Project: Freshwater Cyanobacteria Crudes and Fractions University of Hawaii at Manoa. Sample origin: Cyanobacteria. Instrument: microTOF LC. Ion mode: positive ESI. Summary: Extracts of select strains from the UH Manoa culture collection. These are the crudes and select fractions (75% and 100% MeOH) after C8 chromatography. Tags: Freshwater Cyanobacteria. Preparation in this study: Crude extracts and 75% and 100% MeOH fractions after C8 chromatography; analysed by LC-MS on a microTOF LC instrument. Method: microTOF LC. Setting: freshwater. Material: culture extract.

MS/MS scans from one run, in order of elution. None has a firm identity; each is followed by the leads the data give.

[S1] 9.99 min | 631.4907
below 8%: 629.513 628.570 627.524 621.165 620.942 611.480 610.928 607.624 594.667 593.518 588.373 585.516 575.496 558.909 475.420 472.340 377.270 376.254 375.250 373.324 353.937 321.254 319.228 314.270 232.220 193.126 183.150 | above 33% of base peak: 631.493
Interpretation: Ion formula probably C37H68NaO6+. Another ion of the same compound would help confirm this.

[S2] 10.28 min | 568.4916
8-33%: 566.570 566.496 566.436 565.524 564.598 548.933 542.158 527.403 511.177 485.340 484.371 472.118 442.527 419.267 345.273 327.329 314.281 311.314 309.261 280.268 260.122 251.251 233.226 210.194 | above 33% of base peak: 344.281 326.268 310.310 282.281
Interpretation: Ion formula probably C34H66NO5+.

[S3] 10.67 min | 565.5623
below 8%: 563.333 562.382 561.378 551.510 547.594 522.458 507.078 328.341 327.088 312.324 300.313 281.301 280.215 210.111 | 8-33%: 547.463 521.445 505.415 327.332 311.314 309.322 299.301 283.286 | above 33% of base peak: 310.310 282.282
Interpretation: Composition C36H73N2O2+; not identified further. A better scan would help confirm this.

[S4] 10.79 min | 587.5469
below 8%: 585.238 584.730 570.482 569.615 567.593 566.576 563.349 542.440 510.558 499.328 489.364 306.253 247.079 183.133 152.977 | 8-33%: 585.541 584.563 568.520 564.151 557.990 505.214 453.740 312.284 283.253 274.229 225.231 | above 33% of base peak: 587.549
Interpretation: Composition C36H72N2NaO2+; not identified further. Another ion of the same compound would help confirm this.

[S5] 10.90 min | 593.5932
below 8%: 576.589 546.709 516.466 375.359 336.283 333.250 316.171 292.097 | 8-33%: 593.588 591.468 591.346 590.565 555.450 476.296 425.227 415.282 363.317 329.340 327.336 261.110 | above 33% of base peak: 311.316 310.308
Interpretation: Ion formula probably C38H77N2O2+.

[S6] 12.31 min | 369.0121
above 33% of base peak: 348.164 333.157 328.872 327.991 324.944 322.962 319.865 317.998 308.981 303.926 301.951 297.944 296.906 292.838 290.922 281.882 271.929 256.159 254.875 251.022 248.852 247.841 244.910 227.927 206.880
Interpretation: Reads as inorganic or metal-containing ion. Confidence 0.65.

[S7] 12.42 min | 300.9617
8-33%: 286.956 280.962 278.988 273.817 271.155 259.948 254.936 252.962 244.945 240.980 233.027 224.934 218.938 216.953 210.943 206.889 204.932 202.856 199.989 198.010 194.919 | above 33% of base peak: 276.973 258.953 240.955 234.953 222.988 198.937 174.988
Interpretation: Reads as inorganic or metal-containing ion. Confidence 0.65.

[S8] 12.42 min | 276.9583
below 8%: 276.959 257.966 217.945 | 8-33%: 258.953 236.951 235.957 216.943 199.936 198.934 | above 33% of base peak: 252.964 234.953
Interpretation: Reads as inorganic or metal-containing ion. Confidence 0.80.

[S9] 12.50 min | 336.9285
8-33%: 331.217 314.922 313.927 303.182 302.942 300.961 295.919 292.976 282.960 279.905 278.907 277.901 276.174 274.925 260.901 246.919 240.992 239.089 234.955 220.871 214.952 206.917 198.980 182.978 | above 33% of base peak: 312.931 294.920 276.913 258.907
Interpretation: Reads as inorganic or metal-containing ion. Confidence 0.65.

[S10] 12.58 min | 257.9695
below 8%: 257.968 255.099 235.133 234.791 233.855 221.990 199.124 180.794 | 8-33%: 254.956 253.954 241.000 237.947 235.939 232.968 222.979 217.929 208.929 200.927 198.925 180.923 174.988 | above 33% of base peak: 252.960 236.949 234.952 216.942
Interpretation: Reads as inorganic or metal-containing ion. Confidence 0.65.

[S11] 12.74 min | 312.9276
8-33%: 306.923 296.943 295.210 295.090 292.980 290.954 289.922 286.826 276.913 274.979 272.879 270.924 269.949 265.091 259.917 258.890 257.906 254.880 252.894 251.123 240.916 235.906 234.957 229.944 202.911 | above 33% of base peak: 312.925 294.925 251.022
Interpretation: Reads as inorganic or metal-containing ion. Confidence 0.65.

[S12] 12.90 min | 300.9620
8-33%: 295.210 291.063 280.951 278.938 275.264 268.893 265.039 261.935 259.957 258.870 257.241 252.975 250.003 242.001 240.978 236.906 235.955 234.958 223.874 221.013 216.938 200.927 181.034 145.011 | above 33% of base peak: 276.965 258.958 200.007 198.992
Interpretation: Reads as inorganic or metal-containing ion. Confidence 0.65.

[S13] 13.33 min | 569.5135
below 8%: 567.243 483.908 469.365 451.719 435.302 430.011 413.245 406.727 379.184 334.216 325.315 317.169 315.293 265.226 257.248 [C16H33O2+] 250.255 240.243 239.237 [C16H31O+] 192.143 | 8-33%: 552.498 551.502 | above 33% of base peak: 314.280 313.274 [C19H37O3+]
Interpretation: Likely formula C35H68O5 ([M+H]+, ion C35H69O5+). Confidence 0.92.

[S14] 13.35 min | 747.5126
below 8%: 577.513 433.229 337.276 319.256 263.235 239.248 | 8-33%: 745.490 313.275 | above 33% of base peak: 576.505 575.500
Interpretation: Composition C40H76O10P+; not identified further.

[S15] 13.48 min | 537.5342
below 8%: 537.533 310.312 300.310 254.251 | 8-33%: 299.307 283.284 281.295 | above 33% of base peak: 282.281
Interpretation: Composition C34H69N2O2+; not identified further.

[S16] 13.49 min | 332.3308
below 8%: 309.878 242.075 241.777 240.115 235.045 | 8-33%: 111.939 | above 33% of base peak: 332.332 [C23H42N+ (precursor)] 240.269 [C16H34N+ (C7H8 lost)]
Interpretation: [M]+ of C23H42N; a weak lead is Benzyl-dimethyl-tetradecylammonium, CCCCCCCCCCCCCC[N+](C)(C)Cc1ccccc1 or something close to it. Class: Benzene and substituted derivatives. Confidence 0.69.
Candidates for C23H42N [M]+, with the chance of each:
0.69 Benzyl-dimethyl-tetradecylammonium, CCCCCCCCCCCCCC[N+](C)(C)Cc1ccccc1
0.04 benzyl-dodecyl-diethylazanium, CCCCCCCCCCCC[N+](CC)(CC)Cc1ccccc1
0.27 other
